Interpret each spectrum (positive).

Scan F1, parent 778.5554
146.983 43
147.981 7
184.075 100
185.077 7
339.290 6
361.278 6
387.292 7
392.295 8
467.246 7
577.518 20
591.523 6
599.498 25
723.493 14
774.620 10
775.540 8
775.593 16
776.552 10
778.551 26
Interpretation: Tentatively the lipid PS 35:0 (C41H80NO10P, [M+H]+). This scan alone may not settle the call. Confidence 0.53. It comes off at 720 s.
Fragment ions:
147.981: C3H3NO4P+
339.290: C21H39O3+
387.292: C25H39O3+
467.246: C21H40O9P+

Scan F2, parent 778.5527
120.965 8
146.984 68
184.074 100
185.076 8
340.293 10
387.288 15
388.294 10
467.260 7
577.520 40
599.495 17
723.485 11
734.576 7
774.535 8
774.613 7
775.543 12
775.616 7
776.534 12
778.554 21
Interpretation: Tentatively the lipid PS 35:0 (C41H80NO10P, [M+H]+). This scan alone may not settle the call. Confidence 0.59. It comes off at 724 s.
Fragment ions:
387.288: C25H39O3+
577.520: C37H69O4+
734.576: C40H81NO8P+
778.554: C41H81NO10P+ precursor

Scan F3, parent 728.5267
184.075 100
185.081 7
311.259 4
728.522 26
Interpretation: Ion C40H75NO8P+, likely [M+H]+ of C40H74NO8P; structure open. Class: Glycerophospholipids. This scan alone may not settle the call. Confidence 0.86. It comes off at 723 s.
Fragment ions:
311.259: C19H35O3+
728.522: C40H75NO8P+ precursor

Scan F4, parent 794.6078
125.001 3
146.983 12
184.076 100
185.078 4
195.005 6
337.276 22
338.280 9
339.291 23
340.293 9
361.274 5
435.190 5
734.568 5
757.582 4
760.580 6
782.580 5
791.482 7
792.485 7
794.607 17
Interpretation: Ion C46H85NO7P+, likely [M+H]+ of C46H84NO7P; structure open. Class: Glycerophospholipids. Confidence 0.96. It comes off at 721 s.
Fragment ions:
195.005: C5H8O6P+
337.276: C21H37O3+
339.291: C21H39O3+
361.274: C23H37O3+
794.607: C46H85NO7P+ precursor

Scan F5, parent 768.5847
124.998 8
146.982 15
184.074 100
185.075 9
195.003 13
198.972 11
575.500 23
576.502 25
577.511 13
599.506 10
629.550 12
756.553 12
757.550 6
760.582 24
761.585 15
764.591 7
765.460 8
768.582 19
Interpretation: Best ion formula, uncertain: C44H83NO7P+. Confidence 0.56. It comes off at 734 s.
Fragment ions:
576.502: C36H66NO4+
599.506: C39H67O4+

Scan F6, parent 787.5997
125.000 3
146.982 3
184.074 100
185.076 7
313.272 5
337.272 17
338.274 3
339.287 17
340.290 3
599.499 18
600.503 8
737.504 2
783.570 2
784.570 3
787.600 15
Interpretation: Best ion formula, uncertain: C44H85NO8P+. What was isolated is the M+1 isotope of that ion. Confidence 0.58. It comes off at 729 s.

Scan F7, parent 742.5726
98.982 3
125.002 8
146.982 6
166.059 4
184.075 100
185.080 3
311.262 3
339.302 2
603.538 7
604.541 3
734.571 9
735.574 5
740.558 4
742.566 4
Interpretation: Ion C42H81NO7P+, likely [M+H]+ of C42H80NO7P; structure open. This scan alone may not settle the call. Confidence 0.82. It comes off at 726 s.
Fragment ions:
603.538: C39H71O4+

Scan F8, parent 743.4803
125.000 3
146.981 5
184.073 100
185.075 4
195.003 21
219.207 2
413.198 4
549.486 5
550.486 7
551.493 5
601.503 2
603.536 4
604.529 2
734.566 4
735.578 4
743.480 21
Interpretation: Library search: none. Formula candidates: C38H73NaO10P+ 0.34. It comes off at 731 s.

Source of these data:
Organism: Homo sapiens
Acquired on: maXis
Clinical group: cystic fibrosis
Extract: ethyl acetate:methanol:water 2:2:1
Material: lung tissue
Title: Cystic Fibrosis Human lung tissue
MassIVE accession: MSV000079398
